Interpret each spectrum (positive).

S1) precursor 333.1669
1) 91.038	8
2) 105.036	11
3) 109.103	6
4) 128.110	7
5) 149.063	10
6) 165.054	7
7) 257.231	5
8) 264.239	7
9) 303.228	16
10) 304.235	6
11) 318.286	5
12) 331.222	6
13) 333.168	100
Ion formula probably C17H26NaO5+. Elutes at 9.6 min.

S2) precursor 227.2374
1) 95.085	4 C7H11+
2) 97.101	11 C7H13+
3) 109.101	4 C8H13+
4) 111.078	6
5) 111.117	18 C8H15+
6) 163.146	5
7) 173.131	5
8) 209.158	8
9) 213.101	5
10) 225.190	4
11) 227.237	100 precursor
Ion formula probably C15H31O+. Estimated probability 0.88. Elutes at 9.6 min.

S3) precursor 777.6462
1) 56.958	11
2) 104.106	12 C5H14NO+
3) 125.001	6 C2H6O4P+
4) 168.079	32 C5H15NO3P+
5) 184.074	100 C5H15NO4P+
6) 277.188	6
7) 591.563	13 C34H76N2O3P+
8) 767.041	8
9) 773.579	8
10) 774.444	8
11) 774.606	14
12) 774.660	7
13) 775.461	9
14) 777.638	43
Likely the lipid SM 38:0;O3 (C43H89N2O7P, [M+H]+). Estimated probability 0.79. Elutes at 9.7 min.

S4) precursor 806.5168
1) 184.074	100 C5H15NO4P+
2) 185.077	7
3) 277.184	19
4) 278.183	9
5) 381.295	9
6) 448.331	6 C23H46NO7+
7) 603.502	8 C38H67O5+
8) 619.560	5
9) 621.505	18 C38H70O4P+
10) 788.512	12 C41H75NO11P+
11) 788.604	6
12) 789.510	12
13) 803.612	6
14) 806.512	23 precursor
A weak lead: PS 35:2;O2, C41H76NO12P, [M+H]+. Estimated probability 0.82. Elutes at 9.8 min.

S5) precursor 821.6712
1) 104.105	4
2) 149.134	4 C11H17+
3) 184.074	100 C5H15NO4P+
4) 185.074	10
5) 207.996	4
6) 381.294	5
7) 435.214	4
8) 511.355	5 C24H52N2O7P+
9) 761.543	4
10) 802.530	4
11) 818.506	5
12) 819.582	7
13) 819.687	5
14) 821.672	19 precursor
Likely formula C45H93N2O8P ([M+H]+, ion C45H94N2O8P+). Class: Glycerophospholipids. Estimated probability 0.78. Elutes at 9.9 min.

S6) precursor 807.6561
1) 150.102	4
2) 184.073	100 C5H15NO4P+
3) 185.076	6
4) 188.144	4
5) 315.893	4
6) 449.324	4
7) 519.492	4
8) 603.500	4
9) 619.559	5
10) 622.502	5
11) 745.509	5
12) 804.490	5
13) 805.651	5
14) 807.651	30 precursor
Ion formula probably C44H92N2O8P+. Class: Glycerophospholipids. Estimated probability 0.90. Elutes at 10.0 min.

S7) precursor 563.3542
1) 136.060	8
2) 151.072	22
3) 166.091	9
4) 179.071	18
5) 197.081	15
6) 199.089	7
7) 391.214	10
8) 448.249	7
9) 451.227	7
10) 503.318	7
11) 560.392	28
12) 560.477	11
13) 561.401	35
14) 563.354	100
Ion formula probably C30H52NaO8+. This scan alone may not settle the call. Elutes at 10.2 min.

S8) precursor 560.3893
1) 151.076	41 C9H11O2+
2) 179.071	37 C10H11O3+
3) 197.081	33 C10H13O4+
4) 208.135	16 C12H18NO2+
5) 239.091	21
6) 257.107	22
7) 337.101	12
8) 369.230	11 C20H33O6+
9) 448.263	11
10) 449.274	15
11) 451.234	13
12) 503.334	16 C28H48NaO6+
13) 558.377	29
14) 560.389	100 precursor
Ion formula probably C31H55NNaO6+. Estimated probability 0.59. Elutes at 10.2 min.

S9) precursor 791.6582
1) 121.101	3
2) 168.079	14 C5H15NO3P+
3) 184.074	100 C5H15NO4P+
4) 185.075	12
5) 396.235	3
6) 479.292	3
7) 509.343	3
8) 605.551	9
9) 774.535	3
10) 778.542	5
11) 787.604	4
12) 788.605	3
13) 789.613	5
14) 791.654	9
Ion formula probably C44H92N2O7P+. This scan alone may not settle the call. Estimated probability 0.68. Elutes at 10.2 min.

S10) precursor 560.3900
1) 133.065	14 C9H9O+
2) 151.076	23 C9H11O2+
3) 152.080	15
4) 179.069	37
5) 197.082	30 C10H13O4+
6) 236.128	16 C13H18NO3+
7) 239.089	10 C10H16NaO5+
8) 257.106	13
9) 279.085	10
10) 320.149	12 C15H23NNaO5+
11) 391.211	14 C20H32NaO6+
12) 448.261	15
13) 558.376	40
14) 560.393	100 precursor
Ion formula probably C31H55NNaO6+. Estimated probability 0.59. Elutes at 10.2 min.

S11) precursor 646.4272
1) 205.082	5
2) 216.138	9
3) 223.098	8 C12H15O4+
4) 234.149	5
5) 262.146	6 C15H20NO3+
6) 280.155	6 C15H22NO4+
7) 283.116	5 C12H20NaO6+
8) 284.151	6 C14H22NO5+
9) 337.102	7
10) 474.282	8 C25H41NNaO6+
11) 475.284	8
12) 586.404	10 C33H57NNaO6+
13) 644.411	24
14) 646.429	100 precursor
Ion formula probably C35H61NNaO8+. This scan alone may not settle the call. Estimated probability 0.74. Elutes at 10.3 min.

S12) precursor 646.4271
1) 216.138	12
2) 234.148	7
3) 244.132	6
4) 262.145	6 C15H20NO3+
5) 280.154	7
6) 333.171	6
7) 337.104	7
8) 414.260	9 C23H37NNaO4+
9) 474.283	11 C25H41NNaO6+
10) 586.405	20 C33H57NNaO6+
11) 587.408	7
12) 644.409	17
13) 644.586	6
14) 646.427	100 precursor
Ion formula probably C35H61NNaO8+. This scan alone may not settle the call. Estimated probability 0.75. Elutes at 10.3 min.

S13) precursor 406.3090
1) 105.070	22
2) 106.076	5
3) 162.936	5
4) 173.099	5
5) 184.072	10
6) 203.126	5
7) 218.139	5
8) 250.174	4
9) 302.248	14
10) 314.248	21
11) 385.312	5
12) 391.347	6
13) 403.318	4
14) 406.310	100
Tentative formulas, best first: C21H45NO4P+ (42% of fragment height). Small ions: 105.070 C8H9+. Elutes at 10.5 min.

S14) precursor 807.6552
1) 103.987	5
2) 177.168	6
3) 184.074	100 C5H15NO4P+
4) 185.073	5
5) 195.148	5 C11H19N2O+
6) 205.090	5
7) 619.556	5
8) 669.498	6
9) 749.532	5
10) 792.528	5
11) 804.674	7
12) 805.501	10
13) 805.562	7
14) 807.657	23 precursor
Ion formula probably C44H92N2O8P+. Class: Glycerophospholipids. Estimated probability 0.90. Elutes at 10.7 min.

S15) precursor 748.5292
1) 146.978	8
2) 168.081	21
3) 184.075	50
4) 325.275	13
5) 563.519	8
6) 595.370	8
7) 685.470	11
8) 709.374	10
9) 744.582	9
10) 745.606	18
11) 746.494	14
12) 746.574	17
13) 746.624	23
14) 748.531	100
Ion formula probably C43H75NO7P+. Elutes at 10.7 min.

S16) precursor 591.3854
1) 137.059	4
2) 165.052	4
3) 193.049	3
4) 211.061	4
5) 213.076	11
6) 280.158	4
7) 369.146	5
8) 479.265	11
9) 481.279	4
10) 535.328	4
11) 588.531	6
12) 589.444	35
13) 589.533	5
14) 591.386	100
Ion formula probably C32H56NaO8+. This scan alone may not settle the call. Elutes at 10.7 min.

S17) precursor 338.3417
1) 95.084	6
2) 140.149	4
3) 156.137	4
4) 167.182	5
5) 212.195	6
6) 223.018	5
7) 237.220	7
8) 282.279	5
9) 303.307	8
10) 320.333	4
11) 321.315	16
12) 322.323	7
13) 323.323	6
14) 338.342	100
Ion formula C22H44NO+; adduct and structure open. Elutes at 10.7 min.

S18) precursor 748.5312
1) 163.141	8
2) 184.074	45 C5H15NO4P+
3) 185.077	8
4) 325.271	12
5) 333.162	10
6) 566.520	8
7) 586.489	10
8) 716.552	9
9) 720.041	8
10) 744.584	9
11) 745.486	13
12) 746.503	14
13) 746.580	15
14) 748.533	100 precursor
Ion formula probably C43H75NO7P+. This scan alone may not settle the call. Estimated probability 0.74. Elutes at 10.7 min.

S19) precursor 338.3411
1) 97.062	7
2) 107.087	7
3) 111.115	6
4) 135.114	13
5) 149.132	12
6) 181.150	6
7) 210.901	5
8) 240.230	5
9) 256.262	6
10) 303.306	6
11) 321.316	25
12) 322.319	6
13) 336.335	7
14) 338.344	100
Likely the lipid FA 22:1 amide (C22H43NO, [M+H]+). Elutes at 10.7 min.

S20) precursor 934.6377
1) 219.175	24 C15H23O+
2) 415.175	85 C23H27O7+
3) 416.176	16
4) 471.238	70 C27H35O7+
5) 472.241	14
6) 527.299	51 C31H43O7+
7) 528.302	19
8) 563.225	15
9) 581.239	23 C32H37O10+
10) 675.354	17
11) 749.425	17 C44H61O10+
12) 750.433	15
13) 805.483	15 C48H69O10+
14) 934.637	100 precursor
Tentatively CC(C)(C)c1cc(CCC(=O)OCC(CO)(COC(=O)CCc2cc(C(C)(C)C)c(O)c(C(C)(C)C)c2)COC(=O)CCc2cc(C(C)(C)C)c(O)c(C(C)(C)C)c2)cc(C(C)(C)C)c1O or a related isomer (C56H84O10, [M+NH4]+). Another ion of the same compound would help confirm this. Estimated probability 0.51. Elutes at 10.8 min.

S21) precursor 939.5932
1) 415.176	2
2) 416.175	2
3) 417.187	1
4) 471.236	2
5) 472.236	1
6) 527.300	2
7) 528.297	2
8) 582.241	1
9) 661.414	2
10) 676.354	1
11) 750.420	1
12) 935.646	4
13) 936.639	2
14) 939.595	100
Ion formula probably C56H84NaO10+. Estimated probability 0.83. Elutes at 10.8 min.

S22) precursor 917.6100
1) 415.176	100 C23H27O7+
2) 416.178	24
3) 471.237	53 C27H35O7+
4) 472.240	30
5) 527.301	77 C31H43O7+
6) 528.302	30
7) 563.230	20 C32H35O9+
8) 619.291	17 C36H43O9+
9) 637.298	18 C36H45O10+
10) 693.362	34 C40H53O10+
11) 731.413	23 C44H59O9+
12) 749.427	89 C44H61O10+
13) 750.430	38
14) 805.487	20 C48H69O10+
Tentatively CC(C)(C)c1cc(CCC(=O)OCC(CO)(COC(=O)CCc2cc(C(C)(C)C)c(O)c(C(C)(C)C)c2)COC(=O)CCc2cc(C(C)(C)C)c(O)c(C(C)(C)C)c2)cc(C(C)(C)C)c1O (C56H84O10, [M+H]+). Estimated probability 0.66. Elutes at 10.8 min.
Ranked candidates for C56H84O10 [M+H]+: CC(C)(C)c1cc(CCC(=O)OCC(CO)(COC(=O)CCc2cc(C(C)(C)C)c(O)c(C(C)(C)C)c2)COC(=O)CCc2cc(C(C)(C)C)c(O)c(C(C)(C)C)c2)cc(C(C)(C)C)c1O, p=0.66; not listed, p=0.34

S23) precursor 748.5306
1) 184.075	25
2) 191.138	8
3) 196.098	8 C10H14NO3+
4) 207.134	8
5) 313.294	7
6) 323.224	7 C19H31O4+
7) 334.172	8
8) 352.185	7
9) 357.243	7
10) 430.843	7
11) 466.360	6
12) 572.505	7 C37H66NO3+
13) 746.586	10
14) 748.533	100 precursor
Ion formula probably C43H75NO7P+. This scan alone may not settle the call. Estimated probability 0.72. Elutes at 10.8 min.

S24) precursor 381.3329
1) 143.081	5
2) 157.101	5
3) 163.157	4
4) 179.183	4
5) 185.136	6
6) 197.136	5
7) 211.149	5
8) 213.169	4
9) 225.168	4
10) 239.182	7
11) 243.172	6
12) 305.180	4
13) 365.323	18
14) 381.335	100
Small ions: 163.157 C6H19N4O+, 157.101 C12H13+. Elutes at 10.8 min.

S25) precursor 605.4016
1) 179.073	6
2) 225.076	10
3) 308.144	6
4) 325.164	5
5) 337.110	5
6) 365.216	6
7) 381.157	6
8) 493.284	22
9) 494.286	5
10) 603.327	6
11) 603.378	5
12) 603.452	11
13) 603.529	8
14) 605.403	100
Ion formula probably C33H58NaO8+. This scan alone may not settle the call. Elutes at 10.8 min.

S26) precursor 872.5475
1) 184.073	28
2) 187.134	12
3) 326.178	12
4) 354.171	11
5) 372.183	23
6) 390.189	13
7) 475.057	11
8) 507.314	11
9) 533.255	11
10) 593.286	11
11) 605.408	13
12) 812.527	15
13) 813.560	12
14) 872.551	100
Neutral losses: C2H4O2 to 812.527. Elutes at 10.9 min.

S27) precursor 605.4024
1) 161.060	5 C10H9O2+
2) 179.071	6 C10H11O3+
3) 189.056	4 C11H9O3+
4) 207.066	11 C11H11O4+
5) 225.077	20 C11H13O5+
6) 226.081	3
7) 433.257	9 C23H38NaO6+
8) 434.258	3
9) 493.276	4 C25H42NaO8+
10) 545.381	9 C31H54NaO6+
11) 546.382	3
12) 602.435	4
13) 603.445	3
14) 605.404	100 precursor
Ion formula probably C33H58NaO8+. Estimated probability 0.67. Elutes at 10.9 min.

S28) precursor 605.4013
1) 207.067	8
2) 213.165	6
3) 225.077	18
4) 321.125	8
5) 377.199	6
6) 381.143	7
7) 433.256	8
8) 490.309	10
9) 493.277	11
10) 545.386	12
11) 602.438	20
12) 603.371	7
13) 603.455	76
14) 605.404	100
Ion formula probably C33H58NaO8+. This scan alone may not settle the call. Elutes at 11.0 min.

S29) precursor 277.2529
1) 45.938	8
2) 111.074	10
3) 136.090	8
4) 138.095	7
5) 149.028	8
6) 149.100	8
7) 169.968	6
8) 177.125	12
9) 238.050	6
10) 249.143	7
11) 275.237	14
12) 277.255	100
Ion formula probably C19H33O+. Elutes at 11.1 min.

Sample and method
Organism: Tunicata
Mass spectrometer: Bruker Maxis qTOF
Preparation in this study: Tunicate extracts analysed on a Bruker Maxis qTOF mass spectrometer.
This injection: setting: South Africa marine collection; method: Bruker Maxis qTOF; material: tunicate extract
Project: South African Tunicate Collection
Keywords: Tunicates
